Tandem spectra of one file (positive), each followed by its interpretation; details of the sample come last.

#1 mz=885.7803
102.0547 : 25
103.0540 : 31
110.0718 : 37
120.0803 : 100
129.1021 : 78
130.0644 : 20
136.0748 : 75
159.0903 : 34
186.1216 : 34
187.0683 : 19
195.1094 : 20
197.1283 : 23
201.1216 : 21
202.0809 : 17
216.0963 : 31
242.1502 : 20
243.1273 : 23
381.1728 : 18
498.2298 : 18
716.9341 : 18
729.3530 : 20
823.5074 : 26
Low-mass fragments fit 120.0803 C8H10N+, 103.0540 C8H7+, 102.0547 C4H8NO2+. Often a marker: 120.0803 (phenylalanine immonium); isomers are possible. Retention 461 s.

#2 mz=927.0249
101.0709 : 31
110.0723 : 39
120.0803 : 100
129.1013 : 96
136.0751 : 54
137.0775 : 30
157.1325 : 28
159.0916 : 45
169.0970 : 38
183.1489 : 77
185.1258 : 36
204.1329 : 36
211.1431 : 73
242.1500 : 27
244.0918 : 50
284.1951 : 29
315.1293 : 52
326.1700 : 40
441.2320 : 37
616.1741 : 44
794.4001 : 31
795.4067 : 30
Low-mass fragments fit 120.0803 C8H10N+, 101.0709 C4H9N2O+. Often a marker: 120.0803 (phenylalanine immonium); isomers are possible. Retention 443 s.

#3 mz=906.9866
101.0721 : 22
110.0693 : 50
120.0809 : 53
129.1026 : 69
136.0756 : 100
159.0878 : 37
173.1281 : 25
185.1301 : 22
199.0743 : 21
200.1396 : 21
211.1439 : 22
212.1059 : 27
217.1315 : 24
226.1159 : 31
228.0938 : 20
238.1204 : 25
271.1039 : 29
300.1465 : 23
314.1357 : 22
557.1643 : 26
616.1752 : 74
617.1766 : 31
Low-mass fragments fit 120.0809 C8H10N+, 101.0721 C4H9N2O+. Often a marker: 120.0809 (phenylalanine immonium); isomers are possible. Retention 445 s.

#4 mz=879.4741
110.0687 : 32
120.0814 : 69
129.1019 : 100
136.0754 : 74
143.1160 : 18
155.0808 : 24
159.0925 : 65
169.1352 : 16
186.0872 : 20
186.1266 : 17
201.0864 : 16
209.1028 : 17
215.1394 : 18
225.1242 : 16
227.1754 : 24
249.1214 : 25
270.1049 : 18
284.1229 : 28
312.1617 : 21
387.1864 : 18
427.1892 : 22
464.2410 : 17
Low-mass fragments fit 120.0814 C8H10N+. Often a marker: 120.0814 (phenylalanine immonium); isomers are possible. Retention 421 s.

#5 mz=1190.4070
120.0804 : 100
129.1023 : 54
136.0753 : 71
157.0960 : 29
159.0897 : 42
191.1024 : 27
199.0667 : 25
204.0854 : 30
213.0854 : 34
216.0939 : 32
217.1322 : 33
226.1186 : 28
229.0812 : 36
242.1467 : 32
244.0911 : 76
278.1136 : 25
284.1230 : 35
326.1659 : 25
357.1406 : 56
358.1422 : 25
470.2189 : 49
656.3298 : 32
Low-mass fragments fit 120.0804 C8H10N+. Often a marker: 120.0804 (phenylalanine immonium); isomers are possible. Retention 424 s.

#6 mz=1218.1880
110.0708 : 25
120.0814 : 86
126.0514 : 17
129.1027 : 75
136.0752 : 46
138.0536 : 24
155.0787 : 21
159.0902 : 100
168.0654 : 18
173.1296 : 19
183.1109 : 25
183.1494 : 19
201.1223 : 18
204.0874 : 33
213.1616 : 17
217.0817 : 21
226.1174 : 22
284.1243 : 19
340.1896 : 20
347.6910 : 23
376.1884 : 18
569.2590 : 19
Low-mass fragments fit 120.0814 C8H10N+. Often a marker: 120.0814 (phenylalanine immonium); isomers are possible. Retention 426 s.

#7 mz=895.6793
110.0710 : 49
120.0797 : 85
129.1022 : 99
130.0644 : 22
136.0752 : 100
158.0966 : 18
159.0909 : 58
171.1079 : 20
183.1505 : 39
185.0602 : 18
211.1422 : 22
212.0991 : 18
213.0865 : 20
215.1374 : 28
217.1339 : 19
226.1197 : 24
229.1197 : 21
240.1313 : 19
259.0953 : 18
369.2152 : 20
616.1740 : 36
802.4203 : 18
Low-mass fragments fit 158.0966 C11H12N+. Retention 435 s.

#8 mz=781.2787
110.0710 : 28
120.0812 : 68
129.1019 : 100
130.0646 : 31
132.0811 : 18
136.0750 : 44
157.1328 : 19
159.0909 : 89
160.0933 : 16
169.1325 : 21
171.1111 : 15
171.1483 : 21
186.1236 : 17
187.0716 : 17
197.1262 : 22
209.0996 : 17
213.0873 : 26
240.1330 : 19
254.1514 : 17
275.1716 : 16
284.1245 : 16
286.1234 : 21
Low-mass fragments fit 132.0811 C9H10N+, 130.0646 C9H8N+, 120.0812 C8H10N+. Often a marker: 130.0646 (indole methylene), 120.0812 (phenylalanine immonium); isomers are possible. Retention 422 s.

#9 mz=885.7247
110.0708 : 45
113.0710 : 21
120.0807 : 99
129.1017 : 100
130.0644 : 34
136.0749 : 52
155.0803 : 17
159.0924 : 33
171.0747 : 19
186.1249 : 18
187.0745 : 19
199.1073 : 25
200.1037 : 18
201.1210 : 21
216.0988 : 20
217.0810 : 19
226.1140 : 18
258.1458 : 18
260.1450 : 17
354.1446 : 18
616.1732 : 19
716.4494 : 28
Low-mass fragments fit 120.0807 C8H10N+, 113.0710 C5H9N2O+. Often a marker: 120.0807 (phenylalanine immonium); isomers are possible. Retention 458 s.

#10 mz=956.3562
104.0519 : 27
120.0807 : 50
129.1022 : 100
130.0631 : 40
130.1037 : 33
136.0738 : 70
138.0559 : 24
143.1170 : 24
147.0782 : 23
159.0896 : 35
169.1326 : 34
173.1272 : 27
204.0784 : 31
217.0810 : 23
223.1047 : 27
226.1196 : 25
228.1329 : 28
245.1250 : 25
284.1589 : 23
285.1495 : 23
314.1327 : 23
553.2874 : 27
Low-mass fragments fit 138.0559 C7H8NO2+, 120.0807 C8H10N+. Often a marker: 120.0807 (phenylalanine immonium); isomers are possible. Retention 459 s.

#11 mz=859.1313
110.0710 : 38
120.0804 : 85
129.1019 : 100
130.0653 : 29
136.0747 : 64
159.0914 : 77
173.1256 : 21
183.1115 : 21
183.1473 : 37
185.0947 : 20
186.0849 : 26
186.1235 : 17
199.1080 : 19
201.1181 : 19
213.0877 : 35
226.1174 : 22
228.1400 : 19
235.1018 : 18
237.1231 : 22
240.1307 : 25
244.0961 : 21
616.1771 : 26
Low-mass fragments fit 130.0653 C9H8N+, 120.0804 C8H10N+. Often a marker: 130.0653 (indole methylene), 120.0804 (phenylalanine immonium); isomers are possible. Retention 434 s.

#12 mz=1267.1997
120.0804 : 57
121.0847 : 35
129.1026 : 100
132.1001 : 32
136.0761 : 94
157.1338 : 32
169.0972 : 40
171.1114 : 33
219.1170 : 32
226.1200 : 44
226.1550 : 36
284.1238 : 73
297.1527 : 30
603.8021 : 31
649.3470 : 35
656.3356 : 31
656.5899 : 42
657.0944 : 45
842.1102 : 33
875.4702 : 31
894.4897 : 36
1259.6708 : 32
Low-mass fragments fit 121.0847 C5H13O3+, 120.0804 C8H10N+. Often a marker: 120.0804 (phenylalanine immonium); isomers are possible. Retention 419 s.

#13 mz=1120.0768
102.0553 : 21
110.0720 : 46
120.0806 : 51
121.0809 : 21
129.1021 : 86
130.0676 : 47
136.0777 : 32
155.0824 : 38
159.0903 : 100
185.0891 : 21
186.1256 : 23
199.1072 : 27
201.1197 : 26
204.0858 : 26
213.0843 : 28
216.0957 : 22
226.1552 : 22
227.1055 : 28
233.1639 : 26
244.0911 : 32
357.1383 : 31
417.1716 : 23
Low-mass fragments fit 120.0806 C8H10N+, 102.0553 C4H8NO2+. Often a marker: 120.0806 (phenylalanine immonium); isomers are possible. Retention 425 s.

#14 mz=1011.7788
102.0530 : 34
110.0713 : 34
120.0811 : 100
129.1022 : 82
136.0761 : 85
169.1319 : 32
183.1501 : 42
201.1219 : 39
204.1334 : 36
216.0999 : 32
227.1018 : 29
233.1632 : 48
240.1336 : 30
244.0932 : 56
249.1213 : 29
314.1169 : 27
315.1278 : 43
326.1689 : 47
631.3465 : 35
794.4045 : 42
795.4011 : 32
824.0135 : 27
Low-mass fragments fit 120.0811 C8H10N+. Often a marker: 120.0811 (phenylalanine immonium); isomers are possible. Retention 456 s.

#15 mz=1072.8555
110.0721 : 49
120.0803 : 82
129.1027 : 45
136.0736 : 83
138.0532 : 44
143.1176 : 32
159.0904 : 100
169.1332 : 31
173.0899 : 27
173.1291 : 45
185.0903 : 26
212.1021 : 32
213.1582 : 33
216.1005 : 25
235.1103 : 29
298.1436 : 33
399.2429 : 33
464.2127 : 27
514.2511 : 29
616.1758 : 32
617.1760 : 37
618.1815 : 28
Low-mass fragments fit 120.0803 C8H10N+. Often a marker: 120.0803 (phenylalanine immonium); isomers are possible. Retention 455 s.

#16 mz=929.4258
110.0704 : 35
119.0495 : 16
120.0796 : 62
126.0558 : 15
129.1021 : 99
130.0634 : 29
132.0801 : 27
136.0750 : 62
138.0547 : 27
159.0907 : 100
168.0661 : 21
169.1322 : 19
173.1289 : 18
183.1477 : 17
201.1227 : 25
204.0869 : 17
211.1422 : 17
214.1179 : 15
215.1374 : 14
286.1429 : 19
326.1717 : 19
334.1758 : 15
Low-mass fragments fit 132.0801 C9H10N+, 126.0558 C6H8NO2+. Retention 427 s.

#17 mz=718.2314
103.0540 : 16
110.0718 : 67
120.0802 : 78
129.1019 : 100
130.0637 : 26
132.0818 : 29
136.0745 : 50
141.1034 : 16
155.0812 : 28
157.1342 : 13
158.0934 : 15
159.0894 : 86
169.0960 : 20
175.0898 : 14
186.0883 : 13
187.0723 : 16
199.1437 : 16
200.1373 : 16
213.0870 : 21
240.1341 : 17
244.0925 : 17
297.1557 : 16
Low-mass fragments fit 157.1342 C8H17N2O+, 120.0802 C8H10N+, 103.0540 C8H7+. Often a marker: 120.0802 (phenylalanine immonium); isomers are possible. Retention 422 s.

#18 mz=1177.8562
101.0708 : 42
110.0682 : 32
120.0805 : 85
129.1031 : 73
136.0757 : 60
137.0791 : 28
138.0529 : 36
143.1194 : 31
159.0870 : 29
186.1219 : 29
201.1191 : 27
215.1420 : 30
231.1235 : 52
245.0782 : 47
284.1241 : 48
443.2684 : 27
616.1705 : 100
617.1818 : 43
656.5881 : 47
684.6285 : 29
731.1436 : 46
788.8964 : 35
Low-mass fragments fit 120.0805 C8H10N+, 101.0708 C4H9N2O+. Often a marker: 120.0805 (phenylalanine immonium); isomers are possible. Retention 435 s.

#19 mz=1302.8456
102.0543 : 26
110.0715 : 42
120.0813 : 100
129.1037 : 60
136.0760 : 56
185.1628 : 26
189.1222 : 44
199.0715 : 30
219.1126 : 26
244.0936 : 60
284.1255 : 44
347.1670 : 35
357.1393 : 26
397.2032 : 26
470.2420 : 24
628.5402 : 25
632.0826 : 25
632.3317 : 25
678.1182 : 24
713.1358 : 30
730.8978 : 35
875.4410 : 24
Low-mass fragments fit 120.0813 C8H10N+, 102.0543 C4H8NO2+. Often a marker: 120.0813 (phenylalanine immonium); isomers are possible. Retention 419 s.

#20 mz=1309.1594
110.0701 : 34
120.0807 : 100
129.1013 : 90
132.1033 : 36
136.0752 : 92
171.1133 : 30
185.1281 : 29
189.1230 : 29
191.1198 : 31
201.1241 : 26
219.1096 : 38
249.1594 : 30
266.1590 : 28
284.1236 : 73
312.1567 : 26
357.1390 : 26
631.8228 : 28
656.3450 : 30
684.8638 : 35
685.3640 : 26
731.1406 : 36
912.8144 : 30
Low-mass fragments fit 120.0807 C8H10N+. Often a marker: 120.0807 (phenylalanine immonium); isomers are possible. Retention 418 s.

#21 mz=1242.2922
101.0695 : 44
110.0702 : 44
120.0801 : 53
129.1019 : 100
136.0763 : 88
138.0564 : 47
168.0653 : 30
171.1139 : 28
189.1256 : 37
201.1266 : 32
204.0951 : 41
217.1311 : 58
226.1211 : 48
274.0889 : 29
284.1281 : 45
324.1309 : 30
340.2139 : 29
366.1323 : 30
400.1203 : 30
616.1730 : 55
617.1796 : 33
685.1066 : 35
Low-mass fragments fit 136.0763 C8H10NO+, 101.0695 C4H9N2O+. Often a marker: 136.0763 (tyrosine immonium); isomers are possible. Retention 453 s.

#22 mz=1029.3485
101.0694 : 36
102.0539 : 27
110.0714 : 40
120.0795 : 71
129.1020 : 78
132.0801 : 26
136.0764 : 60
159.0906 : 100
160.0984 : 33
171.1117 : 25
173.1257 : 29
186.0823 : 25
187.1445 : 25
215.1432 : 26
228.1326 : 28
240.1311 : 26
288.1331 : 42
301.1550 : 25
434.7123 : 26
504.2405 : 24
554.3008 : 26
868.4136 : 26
Low-mass fragments fit 136.0764 C8H10NO+, 102.0539 C4H8NO2+, 101.0694 C4H9N2O+. Often a marker: 136.0764 (tyrosine immonium); isomers are possible. Retention 456 s.

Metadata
Source: Homo sapiens
Instrument: maXis
Preparation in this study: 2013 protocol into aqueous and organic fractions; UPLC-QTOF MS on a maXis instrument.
Sample: method: aqueous extract, maXis; material: gastrointestinal mucosal biopsy or stool
Dataset: Human dataset
Repository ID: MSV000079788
